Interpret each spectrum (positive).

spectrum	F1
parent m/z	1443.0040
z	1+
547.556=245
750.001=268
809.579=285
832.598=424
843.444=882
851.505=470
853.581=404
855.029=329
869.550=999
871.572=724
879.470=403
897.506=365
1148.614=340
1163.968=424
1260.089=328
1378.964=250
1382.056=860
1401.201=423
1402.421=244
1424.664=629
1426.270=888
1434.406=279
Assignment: Best ion formula, uncertain: C79H146NO17P2+. This scan alone may not settle the call. Some main peaks are unassigned, so the spectrum may be mixed. Retention 64.0 min.

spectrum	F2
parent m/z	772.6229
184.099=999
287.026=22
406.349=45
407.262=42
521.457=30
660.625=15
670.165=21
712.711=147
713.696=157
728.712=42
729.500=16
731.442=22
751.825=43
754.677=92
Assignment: Best ion formula, uncertain: C44H87NO7P+. This scan alone may not settle the call. Some main peaks are unassigned, so the spectrum may be mixed. Retention 64.0 min.

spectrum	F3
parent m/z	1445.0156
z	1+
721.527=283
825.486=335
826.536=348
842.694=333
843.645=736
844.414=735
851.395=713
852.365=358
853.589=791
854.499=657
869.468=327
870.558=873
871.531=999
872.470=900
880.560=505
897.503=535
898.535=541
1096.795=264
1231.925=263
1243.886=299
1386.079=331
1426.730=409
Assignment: Best ion formula, uncertain: C79H146NO17P2+. The selected precursor is its M+2 isotope peak. Retention 64.1 min.

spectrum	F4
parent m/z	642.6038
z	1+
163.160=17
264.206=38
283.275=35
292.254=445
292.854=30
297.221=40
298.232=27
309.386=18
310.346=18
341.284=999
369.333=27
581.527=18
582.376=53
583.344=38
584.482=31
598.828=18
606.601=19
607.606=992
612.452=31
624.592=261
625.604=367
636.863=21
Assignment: Probably Cer 39:0;O4, C39H79NO5, as [M+H]+. Retention 64.1 min.

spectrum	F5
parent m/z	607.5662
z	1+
95.086=390 (C7H11+)
97.101=205 (C7H13+)
99.081=10
99.117=8
109.101=283 (C8H13+)
111.117=112 (C8H15+)
123.117=164 (C9H15+)
125.132=26 (C9H17+)
137.133=92 (C10H17+)
151.148=37 (C11H19+)
165.164=17 (C12H21+)
179.180=11
193.195=12
207.211=7
249.258=47 (C18H33+)
267.268=154 (C18H35O+)
285.279=6
341.307=6
439.202=7
495.266=33
551.329=10
607.566=999 (C39H75O4+ (precursor))
Assignment: Ion formula C39H75O4+; adduct and structure open. Class: Glycerolipids. Retention 64.1 min.

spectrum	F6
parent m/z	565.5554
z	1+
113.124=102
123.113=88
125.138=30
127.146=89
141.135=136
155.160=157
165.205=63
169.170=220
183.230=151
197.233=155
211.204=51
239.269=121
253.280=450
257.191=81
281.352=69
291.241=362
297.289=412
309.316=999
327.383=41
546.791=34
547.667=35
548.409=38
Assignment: Best ion formula, uncertain: C37H73O3+. Retention 64.2 min.

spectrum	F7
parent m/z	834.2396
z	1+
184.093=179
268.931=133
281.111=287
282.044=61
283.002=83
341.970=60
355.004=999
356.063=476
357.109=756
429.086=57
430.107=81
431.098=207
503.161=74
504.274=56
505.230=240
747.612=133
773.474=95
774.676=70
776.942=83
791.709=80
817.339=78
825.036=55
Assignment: Likely siloxane background ion. This scan alone may not settle the call. Retention 64.3 min.

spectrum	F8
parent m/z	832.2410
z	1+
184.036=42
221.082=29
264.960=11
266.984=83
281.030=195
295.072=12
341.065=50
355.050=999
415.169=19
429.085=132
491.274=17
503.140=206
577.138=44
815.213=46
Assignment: Likely siloxane background ion. This scan alone may not settle the call. Retention 64.3 min.

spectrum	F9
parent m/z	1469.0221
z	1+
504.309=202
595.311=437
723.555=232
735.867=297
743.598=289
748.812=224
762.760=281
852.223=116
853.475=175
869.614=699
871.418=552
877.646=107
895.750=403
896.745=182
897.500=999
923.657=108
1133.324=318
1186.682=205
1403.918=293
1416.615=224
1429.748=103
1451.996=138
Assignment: Best ion formula, uncertain: C81H148NO17P2+. Some main peaks are unassigned, so the spectrum may be mixed. Retention 64.3 min.

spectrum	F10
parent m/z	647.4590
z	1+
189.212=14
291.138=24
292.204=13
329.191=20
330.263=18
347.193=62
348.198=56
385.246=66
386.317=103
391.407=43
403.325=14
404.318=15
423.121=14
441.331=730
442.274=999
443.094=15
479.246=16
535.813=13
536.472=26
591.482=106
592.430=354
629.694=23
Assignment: Ion formula C42H64O3P+; adduct and structure open. This scan alone may not settle the call. Retention 64.3 min.

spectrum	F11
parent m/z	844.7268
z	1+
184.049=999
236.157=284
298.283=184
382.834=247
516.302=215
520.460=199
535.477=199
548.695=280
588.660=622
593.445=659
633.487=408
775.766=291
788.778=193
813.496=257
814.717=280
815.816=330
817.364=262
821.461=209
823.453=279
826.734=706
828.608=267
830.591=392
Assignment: Best ion formula, uncertain: C48H99N3O6P+. This scan alone may not settle the call. Retention 64.4 min.

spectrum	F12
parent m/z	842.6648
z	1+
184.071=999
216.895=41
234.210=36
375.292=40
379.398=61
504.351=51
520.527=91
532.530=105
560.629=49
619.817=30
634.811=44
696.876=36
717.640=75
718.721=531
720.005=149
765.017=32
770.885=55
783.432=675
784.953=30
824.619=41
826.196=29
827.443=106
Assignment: Best ion formula, uncertain: C48H93NO8P+. Retention 64.5 min.

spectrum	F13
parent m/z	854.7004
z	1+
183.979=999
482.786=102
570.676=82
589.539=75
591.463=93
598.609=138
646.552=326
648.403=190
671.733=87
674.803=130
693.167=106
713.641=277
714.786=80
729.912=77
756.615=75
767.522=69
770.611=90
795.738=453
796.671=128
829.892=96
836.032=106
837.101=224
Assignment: Best ion formula, uncertain: C50H97NO7P+. This scan alone may not settle the call. Retention 64.5 min.

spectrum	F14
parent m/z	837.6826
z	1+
146.982=133 (C2H5NaO4P+)
184.073=19
614.623=25
632.633=23
654.615=999 (C42H81NNaO2+)
778.607=417 (C44H86NNaO6P+ (loss of C3H9N))
837.677=28 (C47H95N2NaO6P+ (precursor))
Assignment: Probably SM 42:1;O2, C47H95N2O6P, as [M+Na]+. Retention 64.6 min.

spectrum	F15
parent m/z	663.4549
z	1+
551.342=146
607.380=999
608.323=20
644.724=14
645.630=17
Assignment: Ion formula C42H64O4P+; adduct and structure open. This scan alone may not settle the call. Some main peaks are unassigned, so the spectrum may be mixed. Retention 64.8 min.

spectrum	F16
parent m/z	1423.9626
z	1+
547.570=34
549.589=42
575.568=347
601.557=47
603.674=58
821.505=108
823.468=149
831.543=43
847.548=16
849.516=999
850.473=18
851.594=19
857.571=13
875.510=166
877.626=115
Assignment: Best ion formula, uncertain: C77H142NaO17P2+. This scan alone may not settle the call. Some main peaks are unassigned, so the spectrum may be mixed. Retention 64.9 min.

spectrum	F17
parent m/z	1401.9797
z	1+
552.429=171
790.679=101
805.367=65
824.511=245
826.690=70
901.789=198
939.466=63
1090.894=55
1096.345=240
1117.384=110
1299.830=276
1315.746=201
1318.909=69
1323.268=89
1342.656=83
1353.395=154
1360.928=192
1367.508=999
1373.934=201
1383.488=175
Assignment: Best ion formula, uncertain: C77H143O17P2+. Another ion of the same compound would help confirm this. Some main peaks are unassigned, so the spectrum may be mixed. Retention 64.9 min.

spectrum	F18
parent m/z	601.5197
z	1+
93.070=170 (C7H9+)
95.086=673 (C7H11+)
97.101=240 (C7H13+)
107.086=158 (C8H11+)
109.101=466 (C8H13+)
111.117=99 (C8H15+)
121.101=332 (C9H13+)
123.117=276 (C9H15+)
133.101=101 (C10H13+)
135.117=295 (C10H15+)
137.132=126 (C10H17+)
147.117=74 (C11H15+)
149.132=166 (C11H17+)
151.148=77 (C11H19+)
161.132=86 (C12H17+)
163.148=118 (C12H19+)
175.148=85 (C13H19+)
245.226=60 (C18H29+)
247.242=94 (C18H31+)
263.237=188 (C18H31O+)
265.252=238 (C18H33O+)
601.519=999 (C39H69O4+ (precursor))
Assignment: C39H69O4+; most likely C39H70O5 as [M+H-H2O]+. No structure assigned. Retention 64.9 min.

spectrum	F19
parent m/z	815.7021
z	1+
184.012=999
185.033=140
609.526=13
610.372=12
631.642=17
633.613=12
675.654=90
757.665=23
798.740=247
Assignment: Tentatively the lipid SM 42:1;O2 (C47H95N2O6P, [M+H]+). This scan alone may not settle the call. Retention 65.0 min.

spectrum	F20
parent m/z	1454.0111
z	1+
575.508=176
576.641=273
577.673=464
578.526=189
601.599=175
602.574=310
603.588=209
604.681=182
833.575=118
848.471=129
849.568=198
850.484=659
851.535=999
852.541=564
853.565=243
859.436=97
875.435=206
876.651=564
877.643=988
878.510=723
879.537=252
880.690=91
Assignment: Best ion formula, uncertain: C81H147O17P2+. Another ion of the same compound would help confirm this. Some main peaks are unassigned, so the spectrum may be mixed. Retention 65.0 min.

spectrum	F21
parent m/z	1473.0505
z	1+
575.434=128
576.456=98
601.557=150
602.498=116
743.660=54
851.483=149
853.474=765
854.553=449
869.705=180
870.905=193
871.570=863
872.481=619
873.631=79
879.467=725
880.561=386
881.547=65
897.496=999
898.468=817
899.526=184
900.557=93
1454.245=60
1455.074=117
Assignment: Best ion formula, uncertain: C81H152NO17P2+. Another ion of the same compound would help confirm this. Some main peaks are unassigned, so the spectrum may be mixed. Retention 65.0 min.

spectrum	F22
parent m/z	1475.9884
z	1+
93.070=16
95.086=82 (C7H11+)
97.101=26
107.086=19
109.101=45 (C8H13+)
121.101=40
123.117=25
135.117=38
149.132=18
176.992=41 (C3H7NaO5P+)
195.003=33
256.958=119 (C3H8NaO8P2+)
263.237=44 (C18H31O+)
265.252=50 (C18H33O+)
274.969=999 (C3H10NaO9P2+)
575.499=24
599.503=56
601.519=709
603.533=50
611.235=26
627.536=16
875.477=39
Assignment: Best ion formula, uncertain: C81H146NaO17P2+. Class: Glycerophospholipids. Retention 65.2 min.

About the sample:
Organism: Homo sapiens
MS platform: LTQ Orbitrap Velos
Time: 0 h
Treatment: mock infection
Method: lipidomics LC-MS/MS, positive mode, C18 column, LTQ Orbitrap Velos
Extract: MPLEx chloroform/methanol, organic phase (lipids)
Material: cultured lung cells, lipid extract
Strain: Calu-3
Data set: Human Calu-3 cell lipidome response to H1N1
Keywords: omics, lipidomics, H7N9
MassIVE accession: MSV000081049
